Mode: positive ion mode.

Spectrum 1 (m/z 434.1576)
{"peaks": [[113.0232,73,"C5H5O3+"],[116.0616,38],[141.0190,47,"C6H5O4+"],[159.0305,53,"C6H7O5+"],[168.0578,999,"C9H11ClN+"],[169.0616,92],[170.0552,302],[186.0693,132,"C9H13ClNO+"],[240.1159,36],[258.1234,37],[434.1557,147,"C19H29ClNO8+ precursor"]]}
Annotation: Ion formula probably C19H29ClNO8+. (p = 0.70). tR 221 s.

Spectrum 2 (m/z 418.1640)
{"peaks": [[151.0314,43,"C9H8Cl+"],[168.0584,999,"C9H11ClN+"],[169.0624,100],[170.0554,324],[186.0698,107,"C9H13ClNO+"],[210.0686,57,"C11H13ClNO+"],[242.1325,34],[326.0829,32],[362.0978,117],[418.1631,42,"C19H29ClNO7+ precursor"]]}
Annotation: Likely CC(NC(C)(C)C)C(OC1OC(C(=O)O)C(O)C(O)C1O)c1cccc(Cl)c1 or a close isomer (C19H28ClNO7, [M+H]+). Likely class: Organooxygen compounds. (p = 0.74). tR 226 s.
Chance of each structure for C19H28ClNO7 [M+H]+: CC(NC(C)(C)C)C(OC1OC(C(=O)O)C(O)C(O)C1O)c1cccc(Cl)c1, p=74% | CC(C(O)c1cccc(Cl)c1)N(C1OC(C(=O)O)C(O)C(O)C1O)C(C)(C)C, p=5% | something else, p=21%

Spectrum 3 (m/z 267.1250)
{"peaks": [[80.0519,42],[125.0721,46,"C6H9N2O+"],[131.0023,44],[145.0754,45],[161.0724,50,"C9H9N2O+"],[182.0748,63],[184.0886,46,"C11H10N3+ loss of C4H5NO"],[197.0886,41],[198.0918,55,"C13H12NO+ loss of C2H3N3"],[210.0669,47,"C12H8N3O+ loss of C3H7N"],[210.0906,46],[226.0856,749,"C12H10N4O+•"],[227.0917,425],[239.0907,49],[249.1153,65,"C15H13N4+ loss of H2O"],[251.0911,55],[252.1021,78,"C14H12N4O+•"],[267.1247,999,"C15H15N4O+ precursor"]]}
Annotation: [M+H]+ of C15H14N4O; best candidate, uncertain: Nevirapine, Cc1ccnc2c1N=C(O)c1cccnc1N2C1CC1. (p = 0.66). tR 245 s.
Chance of each structure for C15H14N4O [M+H]+: Nevirapine, Cc1ccnc2c1N=C(O)c1cccnc1N2C1CC1, p=66% | Cc1ccnc2c1N(C1CC1)c1cccnc1C(=O)N2, p=7% | something else, p=27%

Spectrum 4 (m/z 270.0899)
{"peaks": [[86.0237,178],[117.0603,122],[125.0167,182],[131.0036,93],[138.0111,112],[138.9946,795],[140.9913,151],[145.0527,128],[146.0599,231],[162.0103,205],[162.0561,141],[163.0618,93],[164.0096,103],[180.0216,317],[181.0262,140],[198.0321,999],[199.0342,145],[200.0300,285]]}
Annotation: Small ions: 86.0237 C3H4NO2+. Tentative formulas, best first: C12H17NO4P+ (55% of fragment height). tR 268 s.

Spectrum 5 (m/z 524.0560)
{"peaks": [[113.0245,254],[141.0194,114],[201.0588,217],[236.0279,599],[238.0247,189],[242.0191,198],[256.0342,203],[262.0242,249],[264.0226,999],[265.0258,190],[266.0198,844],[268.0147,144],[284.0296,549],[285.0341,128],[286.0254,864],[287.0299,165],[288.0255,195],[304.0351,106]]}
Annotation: Small ions: 113.0245 C5H5O3+. tR 281 s.

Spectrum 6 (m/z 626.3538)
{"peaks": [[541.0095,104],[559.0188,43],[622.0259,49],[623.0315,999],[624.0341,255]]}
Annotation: Ion formula probably C32H52NO11+. A better scan would help confirm this. Much of the strong signal is not assigned to this ion. tR 295 s.

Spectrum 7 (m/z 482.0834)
{"peaks": [[85.0296,122,"C4H5O2+"],[113.0243,221],[131.0337,60,"C5H7O4+"],[159.0284,50],[184.0741,45,"C6H15ClNO3+"],[194.0383,66],[218.0376,54],[233.0623,70],[248.0107,284],[250.0112,59],[253.0706,45],[260.0099,62],[268.0342,111],[270.0331,44,"C12H10ClFNO3+"],[288.0397,999],[289.0434,169],[290.0370,356],[443.1485,44]]}
Annotation: Ion formula probably C19H20ClF3NO8+. (p = 0.65). tR 302 s.

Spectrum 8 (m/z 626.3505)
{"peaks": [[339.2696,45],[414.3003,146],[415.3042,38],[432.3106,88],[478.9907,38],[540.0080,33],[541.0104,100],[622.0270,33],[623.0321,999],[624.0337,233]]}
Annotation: Composition C32H52NO11+; not identified further. A better scan would help confirm this. Much of the strong signal is not assigned to this ion. tR 321 s.

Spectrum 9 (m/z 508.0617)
{"peaks": [[113.0237,515,"C5H5O3+"],[141.0190,232,"C6H5O4+"],[159.0292,252,"C6H7O5+"],[184.0761,246,"C12H10NO+"],[219.0443,253],[233.0651,281,"C7H12F3O5+"],[248.0102,999],[250.0074,319],[252.0630,209],[253.0709,344],[260.0091,238],[268.0344,586],[270.0309,311,"C13H8ClF3N+"],[286.0243,220,"C13H8ClF3NO+"],[288.0400,800],[290.0372,256,"C18H9ClNO+"],[314.0197,235],[332.0297,528]]}
Annotation: Ion C20H18ClF3NO9+, likely [M+H]+ of C20H17ClF3NO9; structure open. Likely class: Organooxygen compounds. (p = 0.89). tR 322 s.
Chance of each structure for C20H17ClF3NO9 [M+H]+: O=C1Nc2c(OC3OC(C(=O)O)C(O)C(O)C3O)cc(Cl)cc2C(C#CC2CC2)(C(F)(F)F)O1, p=47% | O=C1Nc2cc(OC3OC(C(=O)O)C(O)C(O)C3O)c(Cl)cc2C(C#CC2CC2)(C(F)(F)F)O1 (in silico), p=3% | something else, p=50%

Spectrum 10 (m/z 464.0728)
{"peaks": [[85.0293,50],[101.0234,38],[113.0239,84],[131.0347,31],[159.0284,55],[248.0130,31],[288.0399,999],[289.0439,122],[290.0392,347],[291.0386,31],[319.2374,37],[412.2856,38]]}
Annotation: Neutral losses: C6H8O6 to 288.0399. Small ions: 113.0239 C5H5O3+. tR 323 s.

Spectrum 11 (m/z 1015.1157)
{"peaks": [[113.0233,66,"C5H5O3+"],[141.0186,76,"C6H5O4+"],[159.0279,166,"C4H6F3O3+"],[248.0092,100],[252.0669,62],[268.0341,179],[270.0295,78],[288.0421,188],[290.0383,69],[294.0159,63],[314.0220,114],[332.0304,999],[333.0358,158],[334.0279,325],[464.0808,50],[508.0620,823],[509.0680,176],[510.0602,258]]}
Annotation: Ion C40H35Cl2F6N2O18+, likely [2M+H]+ of C20H17ClF3NO9; structure open. Another ion of the same compound would help confirm this. (p = 0.74). tR 324 s.

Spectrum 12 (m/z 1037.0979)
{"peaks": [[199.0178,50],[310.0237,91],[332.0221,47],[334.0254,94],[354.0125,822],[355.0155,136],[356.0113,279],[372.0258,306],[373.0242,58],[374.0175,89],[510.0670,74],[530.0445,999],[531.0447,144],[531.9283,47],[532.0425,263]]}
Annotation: Ion formula probably C40H34Cl2F6N2NaO18+. Another ion of the same compound would help confirm this. tR 324 s.

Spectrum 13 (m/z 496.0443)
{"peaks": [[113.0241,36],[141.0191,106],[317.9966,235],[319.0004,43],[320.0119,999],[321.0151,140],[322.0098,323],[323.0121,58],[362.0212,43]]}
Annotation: Neutral losses: C6H8O6 to 320.0119. Tentative formulas, best first: C23H15NO10P+ (100% of fragment height). tR 333 s.

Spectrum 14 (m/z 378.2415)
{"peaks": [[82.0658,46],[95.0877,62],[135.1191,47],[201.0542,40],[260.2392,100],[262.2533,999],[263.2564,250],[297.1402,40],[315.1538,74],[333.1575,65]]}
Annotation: Composition C18H37NO5P+; not identified further. Much of the strong signal is not assigned to this ion. tR 360 s.

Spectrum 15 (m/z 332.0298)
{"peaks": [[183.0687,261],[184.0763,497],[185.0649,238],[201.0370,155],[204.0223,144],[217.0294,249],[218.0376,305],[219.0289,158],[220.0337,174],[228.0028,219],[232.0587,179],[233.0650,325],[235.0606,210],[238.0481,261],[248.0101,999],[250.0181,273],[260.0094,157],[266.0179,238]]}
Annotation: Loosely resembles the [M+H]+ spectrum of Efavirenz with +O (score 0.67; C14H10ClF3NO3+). tR 370 s.

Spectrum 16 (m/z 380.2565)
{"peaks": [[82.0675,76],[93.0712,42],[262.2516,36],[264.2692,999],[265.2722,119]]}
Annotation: Composition C18H39NO5P+; not identified further. A better scan would help confirm this. Much of the strong signal is not assigned to this ion. tR 382 s.

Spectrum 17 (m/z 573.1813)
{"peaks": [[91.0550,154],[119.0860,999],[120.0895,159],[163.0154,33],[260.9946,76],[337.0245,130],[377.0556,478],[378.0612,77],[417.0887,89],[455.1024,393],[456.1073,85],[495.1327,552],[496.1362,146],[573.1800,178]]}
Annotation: Small ions: 119.0860 C9H11+, 91.0550 C7H7+. Possible markers: 91.0550 (benzyl or tropylium). tR 384 s.

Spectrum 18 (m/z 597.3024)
{"peaks": [[81.0696,34],[98.9862,63],[109.1013,48,"C8H13+"],[155.0113,153,"C3H8O5P+"],[173.0220,45,"C3H10O6P+"],[261.0365,55],[263.2407,45],[335.0772,52,"C9H20O11P+"],[337.2739,999,"C21H37O3+"],[338.2809,211],[339.2816,35]]}
Annotation: A weak lead: LPI 18:2, C27H49O12P, [M+H]+. (p = 0.67). tR 399 s.

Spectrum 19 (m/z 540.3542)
{"peaks": [[125.0451,303,"C3H9O5+"],[128.0711,258,"C6H10NO2+"],[180.1020,578,"C10H14NO2+"],[196.0987,226,"C10H14NO3+"],[224.0921,768,"C11H14NO4+"],[226.1077,406,"C11H16NO4+"],[242.1031,282,"C11H16NO5+"],[244.1199,427,"C11H18NO5+"],[276.1199,235],[476.3423,306,"C28H46NO5+ loss of CH2O2 + H2O"],[478.3557,431,"C28H48NO5+ loss of CH2O3"],[494.3481,371,"C28H48NO6+ loss of CH2O2"],[504.3349,999,"C29H46NO6+ loss of 2 H2O"],[505.3361,361],[506.3472,538],[522.3443,725,"C29H48NO7+ loss of H2O"],[524.3577,310],[538.3469,258]]}
Annotation: Ion formula probably C29H50NO8+. (p = 0.86). tR 422 s.

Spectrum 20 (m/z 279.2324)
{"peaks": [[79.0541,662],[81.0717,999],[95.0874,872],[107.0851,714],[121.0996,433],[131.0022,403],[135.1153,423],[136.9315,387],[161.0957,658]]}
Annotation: Composition C18H31O2+; not identified further. A better scan would help confirm this. Much of the strong signal is not assigned to this ion. tR 425 s.

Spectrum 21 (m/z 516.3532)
{"peaks": [[125.0483,279,"C6H7NO2+•"],[176.0849,265,"C11H12O2+•"],[180.1016,874,"C10H14NO2+"],[196.0733,263,"C10H12O4+•"],[198.1125,603,"C10H16NO3+"],[216.1237,290,"C10H18NO4+"],[222.0869,431],[226.1085,999,"C11H16NO4+"],[240.0970,298],[244.1186,510,"C11H18NO5+"],[258.1076,251],[361.2067,318],[454.3551,559,"C26H48NO5+ loss of CH2O3"],[480.3327,401,"C27H46NO6+ loss of 2 H2O"],[482.3486,780],[498.3404,385],[500.3540,379],[513.2857,250]]}
Annotation: Ion formula probably C27H50NO8+. (p = 0.54). tR 436 s.

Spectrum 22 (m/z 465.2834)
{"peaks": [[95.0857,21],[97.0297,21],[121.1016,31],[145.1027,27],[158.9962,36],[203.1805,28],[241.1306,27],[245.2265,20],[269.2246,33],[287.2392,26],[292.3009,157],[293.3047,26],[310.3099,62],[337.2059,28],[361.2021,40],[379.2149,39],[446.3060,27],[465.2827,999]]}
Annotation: Small ions: 145.1027 C11H13+, 121.1016 C9H13+, 97.0297 C5H5O2+, 95.0857 C7H11+. tR 438 s.

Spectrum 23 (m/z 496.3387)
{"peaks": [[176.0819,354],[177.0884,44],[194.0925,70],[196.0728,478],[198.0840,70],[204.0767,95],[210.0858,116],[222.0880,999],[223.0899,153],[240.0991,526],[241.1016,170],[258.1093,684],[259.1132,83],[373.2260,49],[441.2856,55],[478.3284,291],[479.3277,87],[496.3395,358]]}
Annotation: Ion formula probably C24H51NO7P+. The call may need more than this one scan. tR 451 s.

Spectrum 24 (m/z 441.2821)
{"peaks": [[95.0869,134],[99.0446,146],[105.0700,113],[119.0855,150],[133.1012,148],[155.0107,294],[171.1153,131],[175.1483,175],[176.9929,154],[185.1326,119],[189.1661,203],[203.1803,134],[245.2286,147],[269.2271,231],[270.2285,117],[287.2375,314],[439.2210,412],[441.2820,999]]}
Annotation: Small ions: 105.0700 C8H9+, 95.0869 C7H11+. tR 453 s.

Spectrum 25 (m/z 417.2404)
{"peaks": [[67.0549,65,"C5H7+"],[81.0710,168,"C6H9+"],[93.0711,62,"C7H9+"],[95.0868,272,"C7H11+"],[98.9852,350,"H4O4P+"],[107.0868,67,"C8H11+"],[109.1015,205,"C8H13+"],[121.1008,85,"C9H13+"],[123.1175,109,"C9H15+"],[133.1022,63,"C10H13+"],[135.1165,61,"C10H15+"],[147.1186,66,"C11H15+"],[149.1318,75],[155.0112,999,"C3H8O5P+"],[161.1327,78,"C12H17+"],[163.1492,87,"C12H19+"],[245.2279,119,"C18H29+"],[263.2363,291]]}
Annotation: Ion formula probably C21H38O6P+. (p = 0.64). tR 454 s.
Chance of each structure for C21H37O6P [M+H]+: CPA(18:2(9Z,12Z)/0:0), CCCCCC=CCC=CCCCCCCCC(=O)OCC1COP(=O)(O)O1, p=43% | something else, p=57%

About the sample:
Organism: Homo sapiens
MS platform: maXis
Extract: ethanol-water (9:1)
Method: C18 reverse phase, positive ESI, Bruker maXis Impact HD
Material: blood plasma
Clinical group: HIV infection
Title: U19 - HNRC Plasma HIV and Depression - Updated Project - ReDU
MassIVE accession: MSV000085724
